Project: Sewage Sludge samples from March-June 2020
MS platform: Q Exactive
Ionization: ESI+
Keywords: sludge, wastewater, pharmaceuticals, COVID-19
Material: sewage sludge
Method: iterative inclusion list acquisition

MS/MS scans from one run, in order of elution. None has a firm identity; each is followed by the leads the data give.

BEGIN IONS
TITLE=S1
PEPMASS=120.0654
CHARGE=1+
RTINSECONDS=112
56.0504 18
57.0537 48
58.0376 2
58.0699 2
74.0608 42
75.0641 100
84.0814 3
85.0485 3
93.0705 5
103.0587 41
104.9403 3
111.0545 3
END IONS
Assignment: C4H10NO3+; most likely C4H9NO3 as [M+H]+. No structure assigned. Much of the strong signal is not assigned to this ion.

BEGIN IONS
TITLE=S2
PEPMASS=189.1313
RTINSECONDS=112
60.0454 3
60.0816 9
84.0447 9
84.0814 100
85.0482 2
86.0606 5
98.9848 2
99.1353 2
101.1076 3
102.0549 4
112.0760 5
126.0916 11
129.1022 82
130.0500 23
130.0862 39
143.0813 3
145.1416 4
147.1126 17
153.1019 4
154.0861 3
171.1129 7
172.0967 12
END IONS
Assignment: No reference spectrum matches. No formula scored well.

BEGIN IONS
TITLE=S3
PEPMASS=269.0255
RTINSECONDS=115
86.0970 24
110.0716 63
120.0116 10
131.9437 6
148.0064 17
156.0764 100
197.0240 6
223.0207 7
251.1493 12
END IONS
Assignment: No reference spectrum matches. No formula scored well.

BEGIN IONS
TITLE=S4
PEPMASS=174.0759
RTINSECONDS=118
60.0565 2
70.0659 22 C4H8N+
71.0499 4 C4H7O+
72.0816 3
82.0657 3
84.0814 5 C5H10N+
114.0551 100 C5H8NO2+
115.0391 3
116.0708 2
117.0742 4
128.0706 21 C6H10NO2+
174.0752 4 C7H12NO4+ precursor
END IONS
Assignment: C7H12NO4+; most likely C7H11NO4 as [M+H]+. No structure assigned. (p = 0.85)

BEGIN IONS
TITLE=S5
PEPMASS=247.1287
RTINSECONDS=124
55.0187 6 C3H3O+
57.0413 5
72.0814 18 C4H10N+
73.0289 9 C3H5O2+
77.9287 5
84.0451 9 C4H6NO+
84.0814 7 C5H10N+
85.0289 6 C4H5O2+
92.9833 6
97.0287 38 C5H5O2+
115.0503 100 C4H7N2O2+
124.8551 6
126.0552 10 C6H8NO2+
127.0498 11 C5H7N2O2+
128.0706 17 C6H10NO2+
133.0495 11 C5H9O4+
148.0608 7 C5H10NO4+
157.0605 11 C6H9N2O3+
181.0606 10 C8H9N2O3+
211.0719 25
229.0835 7
END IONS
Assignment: Ion formula probably C10H19N2O5+. (p = 0.67)

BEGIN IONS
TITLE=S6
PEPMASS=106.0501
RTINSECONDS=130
53.0805 4
56.9656 11
60.0452 100 C2H6NO+
88.0398 15 C3H6NO2+
96.0447 32
106.0505 7 C3H8NO3+ precursor
END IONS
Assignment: C3H8NO3+; most likely C3H7NO3 as [M+H]+. No structure assigned. (p = 0.82).
Candidates for C3H7NO3 [M+H]+, with the chance of each: SERINE, NC(CO)C(=O)O, p=36%; other, p=64%

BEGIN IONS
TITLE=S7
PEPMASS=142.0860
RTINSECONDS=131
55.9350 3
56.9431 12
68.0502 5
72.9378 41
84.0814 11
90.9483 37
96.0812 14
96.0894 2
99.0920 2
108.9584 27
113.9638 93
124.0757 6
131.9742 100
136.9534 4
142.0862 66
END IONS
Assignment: Ion formula probably C7H12NO2+. Much of the strong signal is not assigned to this ion.

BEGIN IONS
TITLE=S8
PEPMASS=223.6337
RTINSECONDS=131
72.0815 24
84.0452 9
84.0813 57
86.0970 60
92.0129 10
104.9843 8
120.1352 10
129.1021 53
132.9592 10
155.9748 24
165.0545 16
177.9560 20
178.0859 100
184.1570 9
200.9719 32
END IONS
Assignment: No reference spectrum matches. No formula scored well.

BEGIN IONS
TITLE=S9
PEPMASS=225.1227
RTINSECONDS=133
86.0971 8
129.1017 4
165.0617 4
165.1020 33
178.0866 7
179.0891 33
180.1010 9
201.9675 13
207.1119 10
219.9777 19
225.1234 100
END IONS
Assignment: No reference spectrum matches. No formula scored well. Losses from the precursor: H2O to 207.1119, CH3NO to 180.1010, C2H4O2 to 165.1020. By mass alone: 86.0971 C5H12N+. Possible markers: 86.0971 (leucine or isoleucine immonium).

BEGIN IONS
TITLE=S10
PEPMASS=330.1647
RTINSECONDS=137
54.9031 5
58.0573 4
59.0719 5
70.0659 58 C4H8N+
72.0816 77 C4H10N+
84.0451 5 C4H6NO+
84.0814 14 C5H10N+
86.0970 13 C5H12N+
116.0708 100 C5H10NO2+
117.0750 7
120.0659 8 C4H10NO3+
129.0666 6 C5H9N2O2+
129.1020 11 C6H13N2O+
169.0966 12 C8H13N2O2+
169.1331 7 C9H17N2O+
187.1073 11 C8H15N2O3+
196.0603 7 C9H10NO4+
197.1287 8 C10H17N2O2+
215.1024 9 C9H15N2O4+
231.0975 16 C9H15N2O5+
324.2313 7
330.1688 7 C14H24N3O6+ precursor
END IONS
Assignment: Tentatively Val-Asp-Pro, CC(C)C(N)C(=O)NC(CC(=O)O)C(=O)N1CCCC1C(=O)O or a related isomer (C14H23N3O6, [M+H]+). (p = 0.53).
Candidates for C14H23N3O6 [M+H]+, with the chance of each: Val-Asp-Pro, CC(C)C(N)C(=O)NC(CC(=O)O)C(=O)N1CCCC1C(=O)O, p=45%; other, p=55%

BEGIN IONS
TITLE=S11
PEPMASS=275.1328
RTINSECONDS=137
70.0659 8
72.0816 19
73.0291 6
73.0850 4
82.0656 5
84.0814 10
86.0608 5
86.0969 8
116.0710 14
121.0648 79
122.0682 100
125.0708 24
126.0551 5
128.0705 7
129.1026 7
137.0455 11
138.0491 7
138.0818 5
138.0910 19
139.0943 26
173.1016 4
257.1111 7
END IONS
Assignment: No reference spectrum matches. No formula scored well. By mass alone: 116.0710 C5H10NO2+, 84.0814 C5H10N+, 82.0656 C5H8N+.

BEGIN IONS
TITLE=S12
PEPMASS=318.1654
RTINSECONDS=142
66.0010 6
67.0987 5
72.0816 28 C4H10N+
86.0971 23 C5H12N+
93.0302 6
102.0554 13 C4H8NO2+
123.0442 8 C7H7O2+
136.0755 27 C8H10NO+
137.0457 100 C4H9O5+
165.0544 24 C9H9O3+
182.0808 22 C9H12NO3+
185.1452 7
197.1466 8
211.0913 7
END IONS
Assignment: Ion formula probably C13H24N3O6+. The call may need more than this one scan. (p = 0.54)

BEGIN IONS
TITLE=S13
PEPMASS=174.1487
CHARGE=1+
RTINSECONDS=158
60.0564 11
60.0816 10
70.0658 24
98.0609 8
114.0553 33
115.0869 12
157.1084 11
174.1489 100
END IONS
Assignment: Ion formula probably C9H20NO2+.

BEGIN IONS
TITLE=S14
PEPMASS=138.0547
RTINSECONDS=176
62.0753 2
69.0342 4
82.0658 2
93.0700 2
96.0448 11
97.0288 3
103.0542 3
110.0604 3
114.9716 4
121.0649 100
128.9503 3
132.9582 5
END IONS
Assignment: Composition C7H8NO2+; not identified further. Much of the strong signal is not assigned to this ion.

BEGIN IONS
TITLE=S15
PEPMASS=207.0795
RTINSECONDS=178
56.0503 7 C3H6N+
80.0125 6 C4H2NO+
92.0078 7
104.0532 43 C4H10NS+
113.0711 59 C5H9N2O+
130.0490 7
133.0316 26 C5H9O2S+
150.0581 100 C5H12NO2S+
159.0763 42 C6H11N2O3+
161.0741 11 C6H13N2OS+
207.0786 8 C7H15N2O3S+ precursor
END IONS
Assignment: Tentatively Glycylmethionine, CSCCC(NC(=O)CN)C(=O)O or a related isomer (C7H14N2O3S, [M+H]+). Class: Carboxylic acids and derivatives. (p = 0.60).
Candidates for C7H14N2O3S [M+H]+, with the chance of each: Glycylmethionine, CSCCC(NC(=O)CN)C(=O)O, p=60%; other, p=40%

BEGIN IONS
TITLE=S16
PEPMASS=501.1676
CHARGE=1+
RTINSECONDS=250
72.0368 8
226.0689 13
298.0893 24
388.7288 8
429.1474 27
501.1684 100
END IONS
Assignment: Ion formula probably C19H30N2NaO12+. A better scan would help confirm this.

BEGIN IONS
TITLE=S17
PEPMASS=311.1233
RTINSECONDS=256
84.0449 49 C4H6NO+
119.0496 15 C8H7O+
123.0441 30 C7H7O2+
128.0412 7
130.0501 23 C5H8NO3+ (piece *C(=O)CCC(N)C(=O)O)
136.0755 100 C8H10NO+ tyrosine immonium
147.0432 18
165.0546 100 C9H9O3+ (piece *C(Cc1ccc(O)cc1)C(=O)O)
182.0808 67 C9H12NO3+ (piece *NC(Cc1ccc(O)cc1)C(=O)O)
195.9472 7
202.0862 22 C12H12NO2+
248.0916 10 C13H14NO4+
294.0965 10
311.1220 32 C14H19N2O6+ precursor
END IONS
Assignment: [M+H]+ of C14H18N2O6, probably Glutamyltyrosine, NC(CCC(=O)NC(Cc1ccc(O)cc1)C(=O)O)C(=O)O. Class: Carboxylic acids and derivatives. (p = 0.90).
Candidates for C14H18N2O6 [M+H]+, with the chance of each: Glutamyltyrosine, NC(CCC(=O)NC(Cc1ccc(O)cc1)C(=O)O)C(=O)O, p=90%; other, p=10%

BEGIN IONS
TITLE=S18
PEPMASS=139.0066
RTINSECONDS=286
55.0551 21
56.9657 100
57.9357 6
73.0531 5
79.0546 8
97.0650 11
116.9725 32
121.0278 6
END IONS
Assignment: Reads as inorganic or metal-containing ion. (p = 0.80)

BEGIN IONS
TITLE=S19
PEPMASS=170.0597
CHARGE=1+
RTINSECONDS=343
83.0244 5
101.9230 5
115.0546 11 C9H7+
120.1456 6
142.0646 16 C10H8N+
170.0598 100 C11H8NO+ precursor
END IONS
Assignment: Composition C11H8NO+; not identified further. A better scan would help confirm this. (p = 0.98).
Candidates, with the chance of each: 3-amino-2-naphthoic acid, Nc1cc2ccccc2cc1C(=O)O as [M+H-H2O]+, p=12%; Indoleacrylic acid, O=C(O)C=Cc1c[nH]c2ccccc12 as [M+H-H2O]+, p=4%; pyrrolo[1,2-a]indol-4-one, O=C1c2ccccc2-n2cccc21 as [M+H]+, p=4%; 2H-indeno[1,2-c]pyrrol-4-one, O=C1c2ccccc2-c2c[nH]cc21 as [M+H]+, p=3%; 1H-indeno[1,2-b]pyrrol-4-one, O=C1c2ccccc2-c2[nH]ccc21 as [M+H]+, p=3%; other, p=74%

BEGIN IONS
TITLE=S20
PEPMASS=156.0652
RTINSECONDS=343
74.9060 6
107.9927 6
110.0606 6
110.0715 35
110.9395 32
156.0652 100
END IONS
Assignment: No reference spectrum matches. No formula scored well. Losses from the precursor: CH2O2 to 110.0606. By mass alone: 110.0715 C5H8N3+, 110.0606 C6H8NO+. Possible markers: 110.0715 (histidine immonium).

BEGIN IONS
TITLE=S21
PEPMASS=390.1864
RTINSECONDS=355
53.0643 6
84.0451 100 C4H6NO+
86.0971 72 C5H12N+
102.0554 52 C4H8NO2+
129.0659 11 C5H9N2O2+
132.1019 60 C6H14NO2+
167.0816 17 C8H11N2O2+
195.0763 24 C9H11N2O3+
197.1295 13 C10H17N2O2+
206.0419 9 C5H8N3O6+
213.0868 17 C9H13N2O4+
231.0974 23 C9H15N2O5+
241.0822 14 C10H13N2O5+
243.1335 14
259.0934 16 C10H15N2O6+
372.1736 11
END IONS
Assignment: Tentatively Glu-Glu-Leu, CC(C)CC(NC(=O)C(CCC(=O)O)NC(=O)C(N)CCC(=O)O)C(=O)O or a related isomer (C16H27N3O8, [M+H]+). (p = 0.52).
Candidates for C16H27N3O8 [M+H]+, with the chance of each: Glu-Glu-Leu, CC(C)CC(NC(=O)C(CCC(=O)O)NC(=O)C(N)CCC(=O)O)C(=O)O, p=34%; Glu-Glu-Ile, CCC(C)C(NC(=O)C(CCC(=O)O)NC(=O)C(N)CCC(=O)O)C(=O)O, p=10%; other, p=56%

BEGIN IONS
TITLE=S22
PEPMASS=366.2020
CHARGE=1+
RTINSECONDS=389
72.0814 44 C4H10N+
86.0968 11 C5H12N+
120.0808 100 C8H10N+
132.9695 6
170.1978 10
219.1485 32
229.9370 8
247.1446 8 C14H19N2O2+
249.1241 7 C13H17N2O3+
259.7983 8
348.1914 15
361.9935 8
END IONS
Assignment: C18H28N3O5+; most likely C18H27N3O5 as [M+H]+. No structure assigned. Class: Polypeptides. (p = 0.96).
Candidates for C18H27N3O5 [M+H]+, with the chance of each: Val-Phe-Thr, CC(C)C(N)C(=O)NC(Cc1ccccc1)C(=O)NC(C(=O)O)C(C)O, p=30%; Phe-Val-Thr, CC(C)C(NC(=O)C(N)Cc1ccccc1)C(=O)NC(C(=O)O)C(C)O, p=3%; other, p=67%
